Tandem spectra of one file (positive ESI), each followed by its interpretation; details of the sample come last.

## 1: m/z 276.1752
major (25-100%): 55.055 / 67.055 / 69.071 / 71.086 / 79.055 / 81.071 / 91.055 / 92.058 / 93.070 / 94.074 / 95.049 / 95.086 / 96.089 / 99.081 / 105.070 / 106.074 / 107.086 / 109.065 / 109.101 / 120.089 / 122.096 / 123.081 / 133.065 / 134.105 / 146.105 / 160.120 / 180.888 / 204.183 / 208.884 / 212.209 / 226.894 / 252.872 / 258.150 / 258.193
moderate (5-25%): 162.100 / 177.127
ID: Tentative composition C20H22N+. This scan alone may not settle the call. RT 5.4 min.

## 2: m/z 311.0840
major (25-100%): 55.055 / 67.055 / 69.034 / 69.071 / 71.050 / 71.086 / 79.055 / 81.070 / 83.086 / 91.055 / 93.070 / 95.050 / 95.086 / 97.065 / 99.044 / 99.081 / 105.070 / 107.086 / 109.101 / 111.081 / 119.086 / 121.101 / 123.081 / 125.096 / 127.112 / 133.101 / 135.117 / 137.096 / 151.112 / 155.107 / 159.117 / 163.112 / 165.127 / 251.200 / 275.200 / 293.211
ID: By mass alone: 119.086 C9H11+, 109.101 C8H13+, 107.086 C8H11+, 105.070 C8H9+, 95.086 C7H11+, 93.070 C7H9+, 91.055 C7H7+, 83.086 C6H11+, 81.070 C6H9+, 79.055 C6H7+, 71.086 C5H11+, 71.050 C4H7O+, 69.071 C5H9+, 69.034 C4H5O+, 67.055 C5H7+, 55.055 C4H7+. RT 5.4 min.

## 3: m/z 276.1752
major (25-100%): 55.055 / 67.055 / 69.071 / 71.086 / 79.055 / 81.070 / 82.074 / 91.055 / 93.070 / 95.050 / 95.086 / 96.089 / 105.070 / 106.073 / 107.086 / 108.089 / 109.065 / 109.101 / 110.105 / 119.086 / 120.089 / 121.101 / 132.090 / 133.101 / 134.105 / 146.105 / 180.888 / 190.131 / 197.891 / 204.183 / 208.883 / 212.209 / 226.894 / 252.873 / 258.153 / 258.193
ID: Tentative composition C20H22N+. This scan alone may not settle the call. RT 5.5 min.

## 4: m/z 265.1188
major (25-100%): 55.055 [C4H7+] / 67.055 [C5H7+] / 69.071 [C5H9+] / 71.050 [C4H7O+] / 71.086 [C5H11+] / 79.055 [C6H7+] / 81.070 [C6H9+] / 83.050 [C5H7O+] / 85.065 [C5H9O+] / 91.055 [C7H7+] / 93.070 [C7H9+] / 95.050 [C6H7O+] / 95.086 [C7H11+] / 99.044 [C5H7O2+] / 105.070 [C8H9+] / 107.086 [C8H11+] / 109.065 [C7H9O+] / 109.101 [C8H13+] / 119.086 [C9H11+] / 121.065 [C8H9O+] / 121.101 [C9H13+] / 123.081 [C8H11O+] / 131.086 [C10H11+] / 135.081 [C9H11O+] / 145.101 [C11H13+] / 149.096 [C10H13O+] / 161.096 [C11H13O+] / 205.123 / 207.102 [C12H15O3+ (loss of CH2N2O)] / 247.133 / 247.170
moderate (5-25%): 57.071 [C4H9+] / 137.096 [C9H13O+] / 153.091 [C9H13O2+] / 159.117 [C12H15+] / 187.112
ID: Tentative composition C13H17N2O4+. This scan alone may not settle the call. RT 5.5 min.
Ranked candidates for C13H16N2O4 [M+H]+: Phenylacetylglutamine, NC(=O)CCC(NC(=O)Cc1ccccc1)C(=O)O, p=17%; not listed, p=83%

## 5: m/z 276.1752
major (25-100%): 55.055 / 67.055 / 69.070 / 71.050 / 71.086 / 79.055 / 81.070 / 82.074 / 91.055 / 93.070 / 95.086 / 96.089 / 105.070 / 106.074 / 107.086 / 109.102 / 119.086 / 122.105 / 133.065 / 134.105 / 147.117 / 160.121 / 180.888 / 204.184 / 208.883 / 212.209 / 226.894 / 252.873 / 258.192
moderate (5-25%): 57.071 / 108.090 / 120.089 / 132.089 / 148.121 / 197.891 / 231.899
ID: Tentative composition C20H22N+. This scan alone may not settle the call. RT 5.5 min.

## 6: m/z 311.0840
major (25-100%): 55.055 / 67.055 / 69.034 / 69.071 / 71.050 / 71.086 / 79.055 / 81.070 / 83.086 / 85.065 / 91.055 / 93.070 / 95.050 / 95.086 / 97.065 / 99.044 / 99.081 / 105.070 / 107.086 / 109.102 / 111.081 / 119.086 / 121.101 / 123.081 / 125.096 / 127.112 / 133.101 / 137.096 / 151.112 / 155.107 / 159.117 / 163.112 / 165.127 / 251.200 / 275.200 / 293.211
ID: By mass alone: 119.086 C9H11+, 109.102 C8H13+, 107.086 C8H11+, 105.070 C8H9+, 95.086 C7H11+, 93.070 C7H9+, 91.055 C7H7+, 85.065 C5H9O+, 83.086 C6H11+, 81.070 C6H9+, 79.055 C6H7+, 71.086 C5H11+, 71.050 C4H7O+, 69.071 C5H9+, 69.034 C4H5O+, 67.055 C5H7+, 55.055 C4H7+. RT 5.4 min.

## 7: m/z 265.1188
major (25-100%): 55.055 [C4H7+] / 57.071 [C4H9+] / 67.055 [C5H7+] / 69.071 [C5H9+] / 71.050 [C4H7O+] / 71.086 [C5H11+] / 79.055 [C6H7+] / 81.070 [C6H9+] / 83.050 [C5H7O+] / 85.065 [C5H9O+] / 91.055 [C7H7+] / 93.070 [C7H9+] / 95.050 [C6H7O+] / 95.086 [C7H11+] / 99.045 [C5H7O2+] / 105.070 [C8H9+] / 107.086 [C8H11+] / 109.065 [C7H9O+] / 109.101 [C8H13+] / 119.086 [C9H11+] / 121.065 [C8H9O+] / 121.101 [C9H13+] / 123.081 [C8H11O+] / 131.086 [C10H11+] / 135.081 [C9H11O+] / 145.101 [C11H13+] / 149.096 [C10H13O+] / 153.091 [C9H13O2+] / 205.122 / 207.101 [C12H15O3+ (loss of CH2N2O)] / 247.133 / 247.169
moderate (5-25%): 135.117 [C10H15+] / 137.096 [C9H13O+] / 167.107 [C10H15O2+ (loss of C3H2N2O2)] / 187.112
ID: Tentative composition C13H17N2O4+. This scan alone may not settle the call. RT 5.4 min.
Ranked candidates for C13H16N2O4 [M+H]+: Phenylacetylglutamine, NC(=O)CCC(NC(=O)Cc1ccccc1)C(=O)O, p=17%; not listed, p=83%

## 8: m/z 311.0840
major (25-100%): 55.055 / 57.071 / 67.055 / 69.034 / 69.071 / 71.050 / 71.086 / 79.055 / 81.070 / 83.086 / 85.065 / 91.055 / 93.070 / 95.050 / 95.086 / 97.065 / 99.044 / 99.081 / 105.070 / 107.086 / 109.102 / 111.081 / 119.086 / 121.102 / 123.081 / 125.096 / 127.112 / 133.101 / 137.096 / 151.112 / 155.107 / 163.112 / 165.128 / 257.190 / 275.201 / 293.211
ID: By mass alone: 119.086 C9H11+, 109.102 C8H13+, 107.086 C8H11+, 105.070 C8H9+, 95.086 C7H11+, 93.070 C7H9+, 91.055 C7H7+, 83.086 C6H11+, 81.070 C6H9+, 79.055 C6H7+, 71.086 C5H11+, 71.050 C4H7O+, 69.071 C5H9+, 69.034 C4H5O+, 67.055 C5H7+, 57.071 C4H9+, 55.055 C4H7+. RT 5.5 min.

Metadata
Source given for the study: chemicals
Mass spectrometer: Q Exactive Plus
Sample metadata: dose: 0.00001 uM; time: 45 min; setting: Metal surface; material: hydroxybupropion
Project: Swabbing Project Massive Documents data
Repository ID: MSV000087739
